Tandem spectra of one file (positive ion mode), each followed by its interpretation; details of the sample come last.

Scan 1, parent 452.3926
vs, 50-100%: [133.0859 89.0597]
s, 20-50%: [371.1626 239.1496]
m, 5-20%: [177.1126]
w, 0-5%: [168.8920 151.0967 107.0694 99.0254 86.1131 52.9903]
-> Tentatively CCCCCCCCCCCCCCOCCOCCOCCOCCOCCO or a related isomer (C24H50O6, [M+NH4]+). Class: Organooxygen compounds. Confidence 0.67. Eluted at 8.7 min.
Ranked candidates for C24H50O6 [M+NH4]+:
CCCCCCCCCCCCCCOCCOCCOCCOCCOCCO: 67%
not listed: 33%
Annotated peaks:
239.1496 C10H23O6+

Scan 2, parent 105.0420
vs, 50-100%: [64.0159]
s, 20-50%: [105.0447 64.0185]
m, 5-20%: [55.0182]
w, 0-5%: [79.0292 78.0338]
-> Tentative composition C4H6N2Na+. A better scan would help confirm this. Confidence 0.87. Eluted at 8.8 min.
Annotated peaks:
64.0185 C4H2N+ (loss of H4NNa)
64.0159 C2H3NNa+ (loss of C2H3N)

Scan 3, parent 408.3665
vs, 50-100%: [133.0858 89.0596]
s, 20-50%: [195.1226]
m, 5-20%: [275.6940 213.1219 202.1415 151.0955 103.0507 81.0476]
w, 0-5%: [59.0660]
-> Tentatively 2-[2-[2-(2-tetradecoxyethoxy)ethoxy]ethoxy]ethanol, CCCCCCCCCCCCCCOCCOCCOCCOCCO or a related isomer (C22H46O5, [M+NH4]+). Confidence 0.63. Eluted at 8.8 min.
Ranked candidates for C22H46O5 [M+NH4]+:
2-[2-[2-(2-tetradecoxyethoxy)ethoxy]ethoxy]ethanol, CCCCCCCCCCCCCCOCCOCCOCCOCCO: 63%
not listed: 37%
Annotated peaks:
195.1226 C8H19O5+
151.0955 C6H15O4+

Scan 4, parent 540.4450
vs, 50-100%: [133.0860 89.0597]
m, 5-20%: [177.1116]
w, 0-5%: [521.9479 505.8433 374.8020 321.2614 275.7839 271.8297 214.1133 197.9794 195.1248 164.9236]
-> Tentatively CCCCCCCCCCCCCCOCCOCCOCCOCCOCCOCCOCCO or a related isomer (C28H58O8, [M+NH4]+). Confidence 0.58. Eluted at 8.8 min.
Ranked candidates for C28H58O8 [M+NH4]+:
CCCCCCCCCCCCCCOCCOCCOCCOCCOCCOCCOCCO: 58%
not listed: 42%

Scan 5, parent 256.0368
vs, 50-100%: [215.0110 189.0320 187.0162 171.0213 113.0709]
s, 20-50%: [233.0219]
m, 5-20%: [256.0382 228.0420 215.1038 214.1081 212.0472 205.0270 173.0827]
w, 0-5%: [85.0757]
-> Precursor loses CO2 to 212.0472. Small ions: 113.0709 C5H9N2O+. Eluted at 8.8 min.

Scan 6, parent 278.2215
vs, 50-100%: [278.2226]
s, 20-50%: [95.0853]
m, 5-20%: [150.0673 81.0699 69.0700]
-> Tentative composition C16H28N3O+. Confidence 0.64. Eluted at 8.9 min.
Ranked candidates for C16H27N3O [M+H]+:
N,N-bis(cyanomethyl)dodecanamide, CCCCCCCCCCCC(=O)N(CC#N)CC#N: 14%
CC1=CCCC(C)C1CNCC(C)(O)c1cnn(C)c1: 6%
not listed: 80%
Annotated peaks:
278.2226 C16H28N3O+ precursor
95.0853 C7H11+
81.0699 C6H9+
69.0700 C5H9+

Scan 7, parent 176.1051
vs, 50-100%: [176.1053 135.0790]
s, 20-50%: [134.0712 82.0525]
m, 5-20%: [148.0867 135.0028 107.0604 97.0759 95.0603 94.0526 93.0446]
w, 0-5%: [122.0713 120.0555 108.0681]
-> Small ions: 148.0867 C8H10N3+, 134.0712 C7H8N3+, 107.0604 C6H7N2+, 97.0759 C5H9N2+. Eluted at 8.9 min.

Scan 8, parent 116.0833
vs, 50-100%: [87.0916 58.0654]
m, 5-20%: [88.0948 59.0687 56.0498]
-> Small ions: 58.0654 C3H8N+, 56.0498 C3H6N+. Eluted at 9.0 min.

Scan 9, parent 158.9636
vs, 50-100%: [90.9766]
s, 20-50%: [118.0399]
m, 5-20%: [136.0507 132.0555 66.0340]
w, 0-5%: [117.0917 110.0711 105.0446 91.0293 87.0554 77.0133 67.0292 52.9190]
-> No confident match or formula. Eluted at 9.0 min.

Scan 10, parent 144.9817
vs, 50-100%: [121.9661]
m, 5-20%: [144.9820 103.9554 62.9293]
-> Likely inorganic or metal-containing ion. Confidence 0.80. Eluted at 9.0 min.

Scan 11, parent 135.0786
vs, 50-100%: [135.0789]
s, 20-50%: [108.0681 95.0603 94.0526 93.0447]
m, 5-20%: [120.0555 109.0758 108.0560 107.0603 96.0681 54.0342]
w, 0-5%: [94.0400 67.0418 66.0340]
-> Precursor loses HCN to 108.0681. Small ions: 120.0555 C6H6N3+, 108.0560 C5H6N3+, 107.0603 C6H7N2+, 95.0603 C5H7N2+, 94.0400 C4H4N3+, 93.0447 C5H5N2+, 66.0340 C4H4N+. Eluted at 9.0 min.

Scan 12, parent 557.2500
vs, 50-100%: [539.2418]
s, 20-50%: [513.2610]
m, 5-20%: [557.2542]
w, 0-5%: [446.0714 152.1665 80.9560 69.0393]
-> Formula candidates: C32H38NaO7+ 0.28; C26H41N2O9S+ 0.27. Precursor loses H2O to 539.2418, CO2 to 513.2610. Eluted at 9.1 min.

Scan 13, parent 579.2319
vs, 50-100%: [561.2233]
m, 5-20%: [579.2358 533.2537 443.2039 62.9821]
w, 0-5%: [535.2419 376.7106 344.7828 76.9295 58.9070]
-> Formula candidates: C31H35N2O9+ 0.73; C28H41ClNaO9+ 0.16. If right, neutral C31H34N2O9, [M+H]+. Assuming C31H35N2O9+: assigned ions: 561.2233 C31H33N2O8+, 535.2419 C30H35N2O7+. Precursor loses H2O to 561.2233. Eluted at 9.1 min.

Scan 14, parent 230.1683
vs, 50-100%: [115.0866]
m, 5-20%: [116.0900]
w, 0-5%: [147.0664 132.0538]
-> The ion is C10H21N4O2+. The selected precursor is its M+1 isotope peak. Confidence 0.92. Eluted at 9.1 min.

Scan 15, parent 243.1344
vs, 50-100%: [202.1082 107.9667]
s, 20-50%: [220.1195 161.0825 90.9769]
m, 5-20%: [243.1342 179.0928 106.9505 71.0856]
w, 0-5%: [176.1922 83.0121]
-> The ion is C12H15N6+. This ion alone may not settle the call. Eluted at 9.3 min.

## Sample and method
Organism: Equus quagga boehmi
Instrument: Q Exactive
Method: LC-MS/MS, Q Exactive, DDA
Material: feces
Extract: 50% methanol
Study: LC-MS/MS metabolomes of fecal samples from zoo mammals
